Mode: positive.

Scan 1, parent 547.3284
299.1756 100 C18H23N2O2+
300.1815 45
301.1858 6
422.2447 8
423.2508 7 C27H35O4+ (C5H8N4 lost)
424.2568 6 C25H34N3O3+ (C7H9NO lost)
425.2661 5
547.3276 15 precursor
Likely formula C32H42N4O4 ([M+H]+, ion C32H43N4O4+). RT = 4.5 min

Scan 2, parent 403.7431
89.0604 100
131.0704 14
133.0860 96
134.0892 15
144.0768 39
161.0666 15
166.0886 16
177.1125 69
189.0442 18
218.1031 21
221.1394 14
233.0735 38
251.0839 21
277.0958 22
Low-mass fragments fit 133.0860 C6H13O3+, 131.0704 C6H11O3+. Often a marker: 133.0860 (polyethylene glycol unit); isomers are possible. RT = 3.7 min

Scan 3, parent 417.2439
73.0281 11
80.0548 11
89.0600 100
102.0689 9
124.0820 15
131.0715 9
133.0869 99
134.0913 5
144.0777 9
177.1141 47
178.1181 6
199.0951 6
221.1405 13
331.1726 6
Reads as magnesium adduct ion (MgC13H37N4O9+). RT = 3.7 min

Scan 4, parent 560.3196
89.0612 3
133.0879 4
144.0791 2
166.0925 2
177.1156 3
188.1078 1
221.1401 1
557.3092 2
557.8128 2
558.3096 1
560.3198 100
Ion formula probably C29H47NNaO8+. Another ion of the same compound would help confirm this. RT = 4.0 min

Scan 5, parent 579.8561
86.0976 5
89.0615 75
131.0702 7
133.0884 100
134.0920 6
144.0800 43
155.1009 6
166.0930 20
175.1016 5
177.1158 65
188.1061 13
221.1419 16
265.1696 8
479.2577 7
Low-mass fragments fit 144.0800 C10H10N+, 131.0702 C6H11O3+. RT = 4.0 min

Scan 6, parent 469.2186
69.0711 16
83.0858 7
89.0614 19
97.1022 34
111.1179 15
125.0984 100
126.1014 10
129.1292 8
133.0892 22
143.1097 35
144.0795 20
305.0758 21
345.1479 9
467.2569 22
Low-mass fragments fit 83.0858 C6H11+. RT = 4.2 min

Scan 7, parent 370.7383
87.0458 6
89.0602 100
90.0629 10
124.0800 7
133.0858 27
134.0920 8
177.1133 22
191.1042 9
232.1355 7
Low-mass fragments fit 133.0858 C6H13O3+, 89.0602 C4H9O2+. Often a marker: 133.0858 (polyethylene glycol unit), 89.0602 (polyethylene glycol unit); isomers are possible. RT = 3.6 min

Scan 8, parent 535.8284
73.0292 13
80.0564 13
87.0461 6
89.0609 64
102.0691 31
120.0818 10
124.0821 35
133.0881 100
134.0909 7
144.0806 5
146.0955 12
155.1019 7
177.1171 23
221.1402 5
Low-mass fragments fit 146.0955 C10H12N+, 144.0806 C10H10N+. RT = 4.0 min

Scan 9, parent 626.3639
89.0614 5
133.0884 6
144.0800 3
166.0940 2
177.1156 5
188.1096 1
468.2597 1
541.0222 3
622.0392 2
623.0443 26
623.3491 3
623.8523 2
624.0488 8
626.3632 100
Ion formula probably C34H49N4O7+. What was isolated is the M+1 isotope of that ion. RT = 4.1 min

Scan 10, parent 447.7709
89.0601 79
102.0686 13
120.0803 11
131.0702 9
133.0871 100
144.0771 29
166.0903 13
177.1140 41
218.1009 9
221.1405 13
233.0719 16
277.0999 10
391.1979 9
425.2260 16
Low-mass fragments fit 131.0702 C6H11O3+, 120.0803 C8H10N+, 89.0601 C4H9O2+. Often a marker: 89.0601 (polyethylene glycol unit); isomers are possible. RT = 3.8 min

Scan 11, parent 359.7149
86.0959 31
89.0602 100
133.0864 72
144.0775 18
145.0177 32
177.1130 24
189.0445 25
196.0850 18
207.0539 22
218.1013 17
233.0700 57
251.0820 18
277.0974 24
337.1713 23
Low-mass fragments fit 133.0864 C6H13O3+, 89.0602 C4H9O2+, 86.0959 C5H12N+. Often a marker: 133.0864 (polyethylene glycol unit), 89.0602 (polyethylene glycol unit), 86.0959 (leucine or isoleucine immonium); isomers are possible. RT = 3.5 min

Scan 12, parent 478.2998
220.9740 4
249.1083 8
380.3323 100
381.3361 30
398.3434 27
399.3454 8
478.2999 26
Ion formula probably C27H44NO4S+. This scan alone may not settle the call. RT = 4.4 min

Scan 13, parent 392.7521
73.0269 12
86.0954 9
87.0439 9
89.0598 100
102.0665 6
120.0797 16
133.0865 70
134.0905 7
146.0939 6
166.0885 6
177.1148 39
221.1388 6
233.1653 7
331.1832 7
Low-mass fragments fit 120.0797 C8H10N+, 89.0598 C4H9O2+, 87.0439 C4H7O2+, 86.0954 C5H12N+. Often a marker: 120.0797 (phenylalanine immonium), 89.0598 (polyethylene glycol unit); isomers are possible. RT = 3.7 min

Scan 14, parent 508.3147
89.0611 19
93.0690 9 C7H9+
115.0761 6
121.0648 100 C8H9O+ (*CCOc1ccccc1)
122.0679 9
129.0992 7
133.0862 25 C6H13O3+ (*CCOCCOCCO)
147.0811 17
165.0911 44 C10H13O2+ (*CCOCCOc1ccccc1)
166.0906 7
209.1173 16 C12H17O3+ (*CCOCCOCCOc1ccccc1)
265.1027 9
Likely OCCOCCOCCOCCOCCOCCOCCOCCOCCOc1ccccc1 (C24H42O10, [M+NH4]+). Likely class: Phenol ethers. RT = 4.4 min.
Chance of each structure for C24H42O10 [M+NH4]+: OCCOCCOCCOCCOCCOCCOCCOCCOCCOc1ccccc1 0.74; none of these 0.26

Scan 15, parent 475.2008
109.1013 10 C8H13+
127.1120 9 C8H15O+
167.1053 20 C10H15O2+
202.9632 21
220.9748 30 C6H5O7S+
249.1114 100 C14H17O4+
250.1142 14
251.1241 7 C12H20NaO4+
287.1424 8
329.0685 4
331.0837 5
347.0796 5
347.1628 4
Ion formula probably C20H36NaO9S+. RT = 4.3 min

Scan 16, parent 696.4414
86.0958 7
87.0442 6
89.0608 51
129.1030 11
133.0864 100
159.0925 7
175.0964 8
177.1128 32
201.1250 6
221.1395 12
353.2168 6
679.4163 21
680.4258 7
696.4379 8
Ion formula probably C30H66NO16+. This scan alone may not settle the call. RT = 3.6 min

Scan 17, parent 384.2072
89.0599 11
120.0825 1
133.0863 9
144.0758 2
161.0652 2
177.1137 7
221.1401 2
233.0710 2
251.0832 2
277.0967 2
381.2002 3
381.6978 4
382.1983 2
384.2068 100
Low-mass fragments fit 144.0758 C5H10N3O2+, 133.0863 C6H13O3+, 89.0599 C4H9O2+. Often a marker: 133.0863 (polyethylene glycol unit), 89.0599 (polyethylene glycol unit); isomers are possible. RT = 3.6 min

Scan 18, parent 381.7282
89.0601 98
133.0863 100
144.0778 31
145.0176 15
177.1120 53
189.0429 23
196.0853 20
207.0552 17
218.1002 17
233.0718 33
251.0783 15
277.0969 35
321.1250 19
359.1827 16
Low-mass fragments fit 133.0863 C6H13O3+, 89.0601 C4H9O2+. Often a marker: 133.0863 (polyethylene glycol unit), 89.0601 (polyethylene glycol unit); isomers are possible. RT = 3.6 min

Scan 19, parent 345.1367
165.0699 21 C13H9+ (C6H13ClN2O2 lost)
166.0771 51 C13H10+•
167.0806 8
201.0465 100 C13H10Cl+ (*C(c1ccccc1)c1ccc(Cl)cc1)
202.0492 10
203.0437 23
Likely De(carboxymethoxy) cetirizine acetic acid, O=C(O)CN1CCN(C(c2ccccc2)c2ccc(Cl)cc2)CC1 (C19H21ClN2O2, [M+H]+). Likely class: Benzene and substituted derivatives. RT = 4.5 min.
Chance of each structure for C19H21ClN2O2 [M+H]+: De(carboxymethoxy) cetirizine acetic acid, O=C(O)CN1CCN(C(c2ccccc2)c2ccc(Cl)cc2)CC1 0.78; none of these 0.22

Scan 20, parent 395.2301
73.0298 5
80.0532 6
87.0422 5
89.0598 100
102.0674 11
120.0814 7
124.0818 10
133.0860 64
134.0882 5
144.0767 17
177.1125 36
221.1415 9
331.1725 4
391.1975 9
Low-mass fragments fit 133.0860 C6H13O3+, 89.0598 C4H9O2+. Often a marker: 133.0860 (polyethylene glycol unit), 89.0598 (polyethylene glycol unit); isomers are possible. RT = 3.7 min

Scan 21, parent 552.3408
89.0594 20 C4H9O2+
121.0649 100 C8H9O+
165.0918 70
177.1149 30 C11H15NO+•
299.1750 48
300.1823 46
301.1803 99 C19H25O3+
345.1780 23 C16H27NO7+•
424.2513 20 C19H38NO9+ (C7H12O2 lost)
495.1626 21
518.2662 19
549.3334 19
Ion formula probably C26H50NO11+. This scan alone may not settle the call. RT = 4.5 min

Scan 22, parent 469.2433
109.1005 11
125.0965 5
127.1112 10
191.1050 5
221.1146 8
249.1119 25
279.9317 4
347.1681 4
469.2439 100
Low-mass fragments fit 125.0965 C8H13O+, 109.1005 C8H13+. RT = 4.4 min

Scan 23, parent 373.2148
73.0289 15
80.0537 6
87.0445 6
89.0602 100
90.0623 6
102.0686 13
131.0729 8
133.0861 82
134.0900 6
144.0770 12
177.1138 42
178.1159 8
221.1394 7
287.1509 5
Reads as magnesium adduct ion (MgC17H35NO4S+). RT = 3.6 min

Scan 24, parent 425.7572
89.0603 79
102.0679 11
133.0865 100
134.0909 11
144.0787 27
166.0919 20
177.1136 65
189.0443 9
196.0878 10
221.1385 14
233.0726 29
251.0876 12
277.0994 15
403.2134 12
Low-mass fragments fit 89.0603 C4H9O2+. Often a marker: 89.0603 (polyethylene glycol unit); isomers are possible. RT = 3.7 min

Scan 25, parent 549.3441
299.1758 100 C18H23N2O2+
300.1825 80 C18H24N2O2+•
301.1862 17
422.2466 5 C30H32NO+ (C2H13N3O3 lost)
423.2510 5 C27H35O4+ (C5H10N4 lost)
424.2589 10 C25H34N3O3+ (C7H11NO lost)
425.2670 15 C27H37O4+ (C5H8N4 lost)
426.2705 4
547.3260 8
549.3420 21 precursor
Likely formula C32H44N4O4 ([M+H]+, ion C32H45N4O4+). Likely class: Tetrapyrroles and derivatives. This scan alone may not settle the call. RT = 4.5 min

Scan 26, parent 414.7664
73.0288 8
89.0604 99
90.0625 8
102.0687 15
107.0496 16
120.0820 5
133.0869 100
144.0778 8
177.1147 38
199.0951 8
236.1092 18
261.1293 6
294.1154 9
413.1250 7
Low-mass fragments fit 107.0496 C7H7O+, 73.0288 C3H5O2+. RT = 3.7 min

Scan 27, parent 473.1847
109.1000 17 C8H13+
127.1117 19 C8H15O+
167.1045 18 C8H16NaO2+
202.9625 18 C4H4NaO6S+
220.9734 23 C6H5O7S+
221.1160 9 C13H17O3+
249.1113 100 C14H17O4+
250.1156 15
265.1058 11
329.0680 10
331.0811 6 C12H20NaO7S+ (C8H14O2 lost)
347.0765 8 C12H20NaO8S+ (C8H14O lost)
347.1640 6 C18H28NaO3S+ (C2H6O6 lost)
470.2446 14
Likely formula C20H34O9S ([M+Na]+, ion C20H34NaO9S+). RT = 4.4 min.
Chance of each structure for C20H34O9S [M+Na]+: 1,4-bis(2-acetylhexoxy)-1,4-dioxobutane-2-sulfonic acid, CCCCC(COC(=O)CC(C(=O)OCC(CCCC)C(C)=O)S(=O)(=O)O)C(C)=O 0.11; 1,4-bis(2-ethylhexanoyloxy)-1,4-dioxobutane-2-sulfonic acid, CCCCC(CC)C(=O)OC(=O)CC(C(=O)OC(=O)C(CC)CCCC)S(=O)(=O)O 0.06; CCCCCCCC(=O)OC(=O)CC(C(=O)OC(=O)CCCCCCC)S(=O)(=O)O (in silico) 0.03; none of these 0.80

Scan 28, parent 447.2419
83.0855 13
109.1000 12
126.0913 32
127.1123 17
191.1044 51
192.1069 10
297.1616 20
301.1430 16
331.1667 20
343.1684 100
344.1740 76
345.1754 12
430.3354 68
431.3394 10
Low-mass fragments fit 126.0913 C7H12NO+, 83.0855 C6H11+. RT = 4.3 min

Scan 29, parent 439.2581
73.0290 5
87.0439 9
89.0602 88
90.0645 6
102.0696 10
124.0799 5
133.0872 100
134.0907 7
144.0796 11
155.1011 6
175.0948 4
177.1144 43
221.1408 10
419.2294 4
Low-mass fragments fit 144.0796 C10H10N+, 89.0602 C4H9O2+, 87.0439 C4H7O2+, 73.0290 C3H5O2+. Often a marker: 89.0602 (polyethylene glycol unit); isomers are possible. RT = 3.8 min

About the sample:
Organism: Homo sapiens
Mass spectrometer: maXis
Preparation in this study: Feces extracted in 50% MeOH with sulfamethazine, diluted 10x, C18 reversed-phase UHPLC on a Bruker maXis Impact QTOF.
Sample: clinical group: HIV infection with opioid and methamphetamine addiction; extract: 50% methanol; treatment: no buffer; material: feces; method: C18 RP-UHPLC, Bruker maXis Impact
Data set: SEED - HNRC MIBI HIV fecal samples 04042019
